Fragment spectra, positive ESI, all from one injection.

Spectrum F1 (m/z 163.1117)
{[55.055,21] "C4H7+ (loss of C7H8O)"|[57.070,24] "C4H9+ (loss of C7H6O)"|[79.054,23] "C6H7+ (loss of C5H8O)"|[80.945,22]|[89.060,28]|[93.070,36] "C7H9+ (loss of C4H6O)"|[94.065,37]|[100.024,28]|[105.034,44] "C7H5O+ (loss of C4H10)"|[105.070,33] "C8H9+ (loss of C3H6O)"|[107.086,39] "C8H11+ (loss of C3H4O)"|[116.966,29]|[117.070,27] "C9H9+ (loss of C2H6O)"|[119.049,21] "C8H7O+ (loss of C3H8)"|[119.086,26] "C9H11+ (loss of C2H4O)"|[121.065,19] "C8H9O+ (loss of C3H6)"|[135.117,21] "C10H15+ (loss of CO)"|[139.982,100]|[140.030,27]|[145.065,17]|[145.101,53] "C11H13+ (loss of H2O)"|[163.112,66] "precursor"}
Interpretation: Ion formula C11H15O+; adduct and structure open. Estimated probability 1.00. Eluted at 3.6 min.

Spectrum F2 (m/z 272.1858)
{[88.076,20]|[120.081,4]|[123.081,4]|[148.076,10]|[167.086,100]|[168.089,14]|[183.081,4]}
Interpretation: Best ion formula, uncertain: C14H26NO4+. Some main peaks are unassigned, so the spectrum may be mixed. Eluted at 3.6 min.

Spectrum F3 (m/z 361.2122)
{[55.055,5] "C4H7+"|[83.086,9] "C6H11+"|[126.092,13] "C7H12NO+"|[134.097,24] "C9H12N+"|[176.107,27] "C11H14NO+ (loss of C9H15NO3)"|[177.111,4]|[180.102,4]|[194.118,9] "C11H16NO2+ (loss of C9H13NO2)"|[218.117,9] "C13H16NO2+ (loss of C7H13NO2)"|[236.128,100] "C13H18NO3+ (loss of C7H11NO)"|[237.131,14]}
Interpretation: Best ion formula, uncertain: C20H29N2O4+. This scan alone may not settle the call. Estimated probability 0.72. Eluted at 3.6 min.

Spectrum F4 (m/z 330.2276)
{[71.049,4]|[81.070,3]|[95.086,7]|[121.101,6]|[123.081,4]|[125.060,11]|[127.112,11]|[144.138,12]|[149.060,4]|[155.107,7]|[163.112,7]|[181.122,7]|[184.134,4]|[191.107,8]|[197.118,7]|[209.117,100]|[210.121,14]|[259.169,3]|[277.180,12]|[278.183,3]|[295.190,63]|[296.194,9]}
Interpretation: Ion C17H32NO5+, likely [M+NH4]+ of C17H28O5; structure open. Some main peaks are unassigned, so the spectrum may be mixed. Eluted at 3.6 min.

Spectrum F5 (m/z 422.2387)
{[55.055,13] "C4H7+"|[69.070,12] "C5H9+"|[83.086,48] "C6H11+"|[97.101,16] "C7H13+"|[111.080,27] "C7H11O+"|[125.060,12] "C7H9O2+"|[125.096,27] "C8H13O+"|[143.071,33] "C7H11O3+"|[157.086,28] "C8H13O3+"|[171.102,11] "C9H15O3+"|[175.097,43] "C8H15O4+"|[189.112,26] "C9H17O4+"|[199.097,18] "C10H15O4+"|[213.112,100] "C11H17O4+"|[214.116,11]|[217.107,56] "C10H17O5+"|[227.128,62] "C12H19O4+ (loss of C7H17NO5)"|[231.123,62] "C11H19O5+ (loss of C8H17NO4)"|[245.138,64] "C12H21O5+ (loss of C7H15NO4)"|[300.183,20]|[387.201,65] "C19H31O8+ (loss of H2O + NH3)"|[388.204,19]}
Interpretation: Best ion formula, uncertain: C19H36NO9+. Eluted at 3.6 min.

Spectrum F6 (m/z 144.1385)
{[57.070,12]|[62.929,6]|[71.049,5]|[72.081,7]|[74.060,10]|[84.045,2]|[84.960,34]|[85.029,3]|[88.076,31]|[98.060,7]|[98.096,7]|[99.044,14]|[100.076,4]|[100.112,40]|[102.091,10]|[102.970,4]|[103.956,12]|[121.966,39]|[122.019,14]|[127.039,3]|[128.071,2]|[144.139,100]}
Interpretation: Ion C8H18NO+, likely [M+H]+ of C8H17NO; structure open. Eluted at 3.6 min.

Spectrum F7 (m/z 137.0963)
{[55.935,22]|[56.965,36]|[67.055,52] "C5H7+ (loss of C4H6O)"|[72.937,11]|[81.070,59] "C6H9+ (loss of C3H4O)"|[83.049,11] "C5H7O+ (loss of C4H6)"|[91.054,26] "C7H7+ (loss of C2H6O)"|[93.070,39] "C7H9+ (loss of C2H4O)"|[95.049,17] "C6H7O+ (loss of C3H6)"|[95.086,89] "C7H11+ (loss of C2H2O)"|[97.065,15] "C6H9O+ (loss of C3H4)"|[109.065,20] "C7H9O+ (loss of C2H4)"|[109.101,29] "C8H13+ (loss of CO)"|[110.060,27]|[111.055,35]|[113.964,39]|[119.086,19] "C9H11+ (loss of H2O)"|[121.065,13] "C8H9O+ (loss of CH4)"|[121.101,11]|[128.951,36]|[131.974,12]|[137.096,100] "precursor"}
Interpretation: Ion C9H13O+, likely [M+H]+ of C9H12O; structure open. Estimated probability 0.74. Eluted at 3.6 min.

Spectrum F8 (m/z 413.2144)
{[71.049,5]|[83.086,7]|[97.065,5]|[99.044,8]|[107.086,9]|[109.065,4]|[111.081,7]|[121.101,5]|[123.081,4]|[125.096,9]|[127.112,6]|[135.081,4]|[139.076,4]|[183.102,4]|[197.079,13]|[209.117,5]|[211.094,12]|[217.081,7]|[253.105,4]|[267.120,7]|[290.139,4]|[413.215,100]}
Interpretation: Low-mass fragments fit 139.076 C8H11O2+, 135.081 C9H11O+, 127.112 C8H15O+, 125.096 C8H13O+, 123.081 C8H11O+, 121.101 C9H13+, 111.081 C7H11O+, 109.065 C7H9O+, 107.086 C8H11+, 99.044 C5H7O2+, 97.065 C6H9O+, 83.086 C6H11+, 71.049 C4H7O+. Eluted at 3.6 min.

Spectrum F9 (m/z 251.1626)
{[59.050,4] "C3H7O+ (loss of C10H17NaO2)"|[81.070,4] "C6H9+ (loss of C7H15NaO3)"|[93.070,3] "C7H9+ (loss of C6H15NaO3)"|[95.049,3] "C6H7O+ (loss of C7H17NaO2)"|[99.044,4] "C5H7O2+ (loss of C8H17NaO)"|[107.086,6] "C8H11+ (loss of C5H13NaO3)"|[109.065,4] "C7H9O+ (loss of C6H15NaO2)"|[121.101,5] "C9H13+ (loss of C4H11NaO3)"|[123.081,5] "C8H11O+ (loss of C5H13NaO2)"|[127.112,3] "C8H15O+ (loss of C5H9NaO2)"|[133.101,4] "C10H13+ (loss of C3H11NaO3)"|[137.060,9]|[146.097,4]|[149.096,3] "C10H13O+ (loss of C3H11NaO2)"|[175.112,5]|[203.096,3]|[229.075,7]|[233.152,3] "C13H22NaO2+ (loss of H2O)"|[233.165,4]|[234.149,3]|[247.086,6]|[251.162,100] "precursor"}
Interpretation: Best ion formula, uncertain: C13H24NaO3+. Estimated probability 0.77. Eluted at 3.6 min.

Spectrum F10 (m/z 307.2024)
{[83.049,5] "C5H7O+"|[83.086,5] "C6H11+"|[122.097,37] "C8H12N+ (loss of C9H15NO3)"|[123.081,3]|[123.100,4]|[126.092,8] "C7H12NO+ (loss of C10H15NO2)"|[149.096,3]|[164.107,10] "C10H14NO+ (loss of C7H13NO2)"|[182.118,100] "C10H16NO2+ (loss of C7H11NO)"|[183.121,13]|[247.180,17] "C15H23N2O+ (loss of C2H4O2)"|[248.184,3]|[290.212,4]|[307.202,9] "precursor"}
Interpretation: Best ion formula, uncertain: C17H27N2O3+. Estimated probability 0.51. Eluted at 3.7 min.

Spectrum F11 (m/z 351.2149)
{[81.070,8] "C6H9+"|[95.086,7] "C7H11+"|[97.065,5] "C6H9O+"|[99.044,8] "C5H7O2+"|[99.080,5] "C6H11O+"|[107.086,7] "C8H11+"|[121.101,6] "C9H13+"|[123.081,8] "C8H11O+"|[125.096,7] "C8H13O+"|[127.076,5] "C7H11O2+"|[145.101,5] "C11H13+"|[149.096,5] "C10H13O+"|[165.091,5] "C10H13O2+ (loss of C8H19NaO3)"|[167.107,5] "C10H15O2+ (loss of C8H17NaO3)"|[182.118,11]|[183.102,8] "C10H15O3+ (loss of C8H17NaO2)"|[209.118,9] "C12H17O3+ (loss of C6H15NaO2)"|[217.081,11]|[293.174,14]|[315.196,5]|[333.205,9] "C18H30NaO4+ (loss of H2O)"|[351.214,100] "precursor"}
Interpretation: Ion C18H32NaO5+, likely [M+Na]+ of C18H32O5; structure open. Another ion of the same compound would help confirm this. Estimated probability 0.78. Eluted at 3.7 min.

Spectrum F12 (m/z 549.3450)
{[299.175,38] "C18H23N2O2+"|[300.183,100] "C18H24N2O2+•"|[301.187,20]|[424.260,5] "C25H34N3O3+ (loss of C7H11NO)"|[425.267,9]|[549.345,14] "precursor"}
Interpretation: Ion C32H45N4O4+, likely [M+H]+ of C32H44N4O4; structure open. Likely class: Tetrapyrroles and derivatives. This scan alone may not settle the call. Estimated probability 0.81. Eluted at 3.7 min.

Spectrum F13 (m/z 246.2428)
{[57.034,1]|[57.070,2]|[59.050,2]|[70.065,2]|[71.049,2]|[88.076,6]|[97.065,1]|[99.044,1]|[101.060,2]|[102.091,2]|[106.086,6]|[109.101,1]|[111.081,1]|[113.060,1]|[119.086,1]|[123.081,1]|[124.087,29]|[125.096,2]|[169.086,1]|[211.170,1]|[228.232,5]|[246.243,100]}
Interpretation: Ion formula C14H32NO2+; adduct and structure open. Eluted at 3.7 min.

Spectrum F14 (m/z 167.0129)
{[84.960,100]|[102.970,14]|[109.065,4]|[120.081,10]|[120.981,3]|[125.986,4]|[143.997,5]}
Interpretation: Reads as calcium adduct ion (CaC5H7N2O2+). Estimated probability 0.86. Eluted at 3.7 min.

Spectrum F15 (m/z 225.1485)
{[81.070,16] "C6H9+ (loss of C7H12O3)"|[90.977,52]|[93.070,15] "C7H9+ (loss of C6H12O3)"|[95.086,18] "C7H11+ (loss of C6H10O3)"|[99.044,14] "C5H7O2+ (loss of C8H14O)"|[99.080,11] "C6H11O+ (loss of C7H10O2)"|[103.075,19] "C5H11O2+ (loss of C8H10O)"|[105.070,10] "C8H9+ (loss of C5H12O3)"|[107.086,20] "C8H11+ (loss of C5H10O3)"|[109.065,20] "C7H9O+ (loss of C6H12O2)"|[109.101,33] "C8H13+ (loss of C5H8O3)"|[121.101,29] "C9H13+ (loss of C4H8O3)"|[123.081,42] "C8H11O+ (loss of C5H10O2)"|[125.096,12] "C8H13O+ (loss of C5H8O2)"|[149.096,25] "C10H13O+ (loss of C3H8O2)"|[149.133,17] "C11H17+ (loss of C2H4O3)"|[162.007,13]|[165.128,11] "C11H17O+ (loss of C2H4O2)"|[167.107,14] "C10H15O2+ (loss of C3H6O)"|[169.086,15] "C9H13O3+ (loss of C4H8)"|[207.138,17] "C13H19O2+ (loss of H2O)"|[209.154,100]}
Interpretation: Ion C13H21O3+, likely [M+H]+ of C13H20O3; structure open. Estimated probability 0.80. Eluted at 3.7 min.
